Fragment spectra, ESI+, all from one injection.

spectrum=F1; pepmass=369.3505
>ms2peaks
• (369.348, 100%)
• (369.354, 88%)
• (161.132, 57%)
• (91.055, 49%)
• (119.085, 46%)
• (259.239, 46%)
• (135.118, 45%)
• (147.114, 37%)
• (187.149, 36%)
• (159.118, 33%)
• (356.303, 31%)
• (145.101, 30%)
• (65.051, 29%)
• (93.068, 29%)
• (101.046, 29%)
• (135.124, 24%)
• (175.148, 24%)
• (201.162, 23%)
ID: Tentative composition C27H45+. Eluted at 11.8 min. CE 15.

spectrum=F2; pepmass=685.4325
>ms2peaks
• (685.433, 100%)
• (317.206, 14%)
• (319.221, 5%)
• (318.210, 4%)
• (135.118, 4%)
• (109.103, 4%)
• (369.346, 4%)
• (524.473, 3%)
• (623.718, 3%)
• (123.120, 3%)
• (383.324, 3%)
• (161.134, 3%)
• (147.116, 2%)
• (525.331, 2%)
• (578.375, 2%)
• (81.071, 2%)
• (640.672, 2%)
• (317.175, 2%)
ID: The ion is C42H63NaO4P+. Another ion of the same compound would help confirm this. The spectrum may be mixed. Eluted at 11.8 min. CE 15.

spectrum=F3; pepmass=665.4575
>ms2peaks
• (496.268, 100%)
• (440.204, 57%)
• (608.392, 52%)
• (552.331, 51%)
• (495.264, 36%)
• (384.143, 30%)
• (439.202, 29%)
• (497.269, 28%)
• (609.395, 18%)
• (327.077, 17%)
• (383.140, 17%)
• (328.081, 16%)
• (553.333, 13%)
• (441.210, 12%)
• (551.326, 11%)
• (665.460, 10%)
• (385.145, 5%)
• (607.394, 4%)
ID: The ion is C42H64O4P+. What was isolated is the M+2 isotope of that ion. Eluted at 11.9 min. CE 15.

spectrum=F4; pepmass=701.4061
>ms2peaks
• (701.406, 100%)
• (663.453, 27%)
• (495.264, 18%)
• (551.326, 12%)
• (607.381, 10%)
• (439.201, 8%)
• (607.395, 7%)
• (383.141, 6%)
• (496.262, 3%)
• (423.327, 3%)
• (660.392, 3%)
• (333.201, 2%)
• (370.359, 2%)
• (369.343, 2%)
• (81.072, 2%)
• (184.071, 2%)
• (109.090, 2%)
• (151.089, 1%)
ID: The ion is C42H63KO4P+. Another ion of the same compound would help confirm this. Eluted at 12.0 min. CE 15.

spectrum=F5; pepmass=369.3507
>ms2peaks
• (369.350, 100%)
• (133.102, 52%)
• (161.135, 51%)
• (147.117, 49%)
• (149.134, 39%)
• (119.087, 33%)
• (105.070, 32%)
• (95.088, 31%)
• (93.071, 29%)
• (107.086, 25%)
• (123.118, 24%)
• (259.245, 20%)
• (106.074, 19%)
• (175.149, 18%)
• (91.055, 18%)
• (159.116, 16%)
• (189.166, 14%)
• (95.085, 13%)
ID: [M+H-H2O]+ of C27H46O; a weak lead is Cholesterol, CC(C)CCCC(C)C1CCC2C3CC=C4CC(O)CCC4(C)C3CCC12C or something close to it. Class: Steroids and steroid derivatives. Eluted at 12.1 min. CE 15.
Fragment ions: 369.350 = C27H45+ precursor; 175.149 = C13H19+; 149.134 = C11H17+; 147.117 = C11H15+; 133.102 = C10H13+; 107.086 = C8H11+; 105.070 = C8H9+; 95.085 = C7H11+; 93.071 = C7H9+; 91.055 = C7H7+

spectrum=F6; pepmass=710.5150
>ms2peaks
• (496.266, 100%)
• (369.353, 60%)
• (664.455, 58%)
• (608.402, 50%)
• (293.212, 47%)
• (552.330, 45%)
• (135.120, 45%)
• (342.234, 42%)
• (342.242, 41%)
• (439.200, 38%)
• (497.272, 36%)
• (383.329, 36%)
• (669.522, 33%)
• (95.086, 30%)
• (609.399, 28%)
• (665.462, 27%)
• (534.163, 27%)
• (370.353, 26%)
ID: Unknown. The spectrum may be mixed. Eluted at 12.1 min. CE 15.

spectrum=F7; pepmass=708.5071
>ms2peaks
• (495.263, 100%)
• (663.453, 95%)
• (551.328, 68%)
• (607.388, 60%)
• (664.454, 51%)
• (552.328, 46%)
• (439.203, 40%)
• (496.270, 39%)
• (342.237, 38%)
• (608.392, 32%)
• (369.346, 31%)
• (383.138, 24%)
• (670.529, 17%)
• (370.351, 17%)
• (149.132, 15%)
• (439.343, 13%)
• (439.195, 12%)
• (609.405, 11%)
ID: Precursor loses C2H7N to 663.453. The spectrum may be mixed. Eluted at 12.2 min. CE 15.

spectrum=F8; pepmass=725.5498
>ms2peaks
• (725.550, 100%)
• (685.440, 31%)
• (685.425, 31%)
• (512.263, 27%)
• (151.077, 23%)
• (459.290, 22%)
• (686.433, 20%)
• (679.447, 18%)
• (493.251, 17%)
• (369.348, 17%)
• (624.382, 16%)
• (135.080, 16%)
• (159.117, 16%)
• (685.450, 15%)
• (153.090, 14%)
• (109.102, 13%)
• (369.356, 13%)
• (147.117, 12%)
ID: No annotation. The spectrum may be mixed. Eluted at 12.2 min. CE 15.

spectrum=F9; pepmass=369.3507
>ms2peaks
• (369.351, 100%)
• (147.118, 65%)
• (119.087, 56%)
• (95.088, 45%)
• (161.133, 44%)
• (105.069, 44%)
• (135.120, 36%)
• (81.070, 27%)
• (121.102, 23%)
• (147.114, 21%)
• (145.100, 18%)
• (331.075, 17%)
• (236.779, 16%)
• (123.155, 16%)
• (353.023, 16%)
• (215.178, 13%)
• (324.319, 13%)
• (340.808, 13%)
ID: The ion is C27H45+. Eluted at 12.2 min. CE 15.

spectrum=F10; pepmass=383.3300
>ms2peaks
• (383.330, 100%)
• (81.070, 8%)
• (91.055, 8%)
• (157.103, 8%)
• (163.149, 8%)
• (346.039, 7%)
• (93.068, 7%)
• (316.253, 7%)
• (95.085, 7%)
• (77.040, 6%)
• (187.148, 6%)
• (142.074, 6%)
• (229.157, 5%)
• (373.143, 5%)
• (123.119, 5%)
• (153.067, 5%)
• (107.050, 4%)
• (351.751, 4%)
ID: Tentative composition C27H43O+. Eluted at 12.2 min. CE 15.

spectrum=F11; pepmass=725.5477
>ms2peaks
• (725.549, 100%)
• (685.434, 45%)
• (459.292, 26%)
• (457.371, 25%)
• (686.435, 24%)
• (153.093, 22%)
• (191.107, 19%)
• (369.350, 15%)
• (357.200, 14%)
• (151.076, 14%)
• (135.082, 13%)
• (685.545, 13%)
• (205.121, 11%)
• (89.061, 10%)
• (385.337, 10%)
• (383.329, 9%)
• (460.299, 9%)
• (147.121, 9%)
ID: No annotation. The spectrum may be mixed. Eluted at 12.3 min. CE 15.

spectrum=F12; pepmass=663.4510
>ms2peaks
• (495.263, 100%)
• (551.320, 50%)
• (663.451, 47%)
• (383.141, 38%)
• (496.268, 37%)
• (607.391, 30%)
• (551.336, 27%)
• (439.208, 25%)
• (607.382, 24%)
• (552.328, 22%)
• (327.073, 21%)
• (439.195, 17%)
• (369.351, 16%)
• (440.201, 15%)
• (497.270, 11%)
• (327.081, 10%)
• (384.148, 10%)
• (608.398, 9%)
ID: [M+H]+ of C42H63O4P; best candidate, uncertain: Tris(2,4-di-tert-butylphenyl)phosphate, CC(C)(C)c1ccc(OP(=O)(Oc2ccc(C(C)(C)C)cc2C(C)(C)C)Oc2ccc(C(C)(C)C)cc2C(C)(C)C)c(C(C)(C)C)c1. The spectrum may be mixed. Eluted at 12.3 min. CE 15.

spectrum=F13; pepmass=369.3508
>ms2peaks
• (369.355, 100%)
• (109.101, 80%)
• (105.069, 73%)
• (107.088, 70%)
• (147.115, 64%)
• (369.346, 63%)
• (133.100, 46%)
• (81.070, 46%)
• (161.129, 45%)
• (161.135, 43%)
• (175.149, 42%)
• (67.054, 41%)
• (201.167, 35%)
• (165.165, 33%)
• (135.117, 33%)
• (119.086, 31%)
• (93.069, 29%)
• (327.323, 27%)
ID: Tentative composition C27H45+. Eluted at 12.3 min. CE 15.

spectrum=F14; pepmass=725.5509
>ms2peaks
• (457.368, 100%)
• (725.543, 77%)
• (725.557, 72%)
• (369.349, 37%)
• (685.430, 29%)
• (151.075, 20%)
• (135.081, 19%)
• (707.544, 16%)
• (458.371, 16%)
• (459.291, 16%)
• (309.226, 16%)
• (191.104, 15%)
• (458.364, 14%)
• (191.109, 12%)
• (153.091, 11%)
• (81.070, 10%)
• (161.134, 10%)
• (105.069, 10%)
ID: No annotation. The spectrum may be mixed. Eluted at 12.4 min. CE 15.

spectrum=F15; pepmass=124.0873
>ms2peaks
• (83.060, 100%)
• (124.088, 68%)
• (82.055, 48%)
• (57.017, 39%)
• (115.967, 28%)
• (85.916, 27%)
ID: The ion is C6H10N3+. This scan alone may not settle the call. Eluted at 12.4 min. CE 15.

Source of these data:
MS platform: Waters SYNAPT G2-S
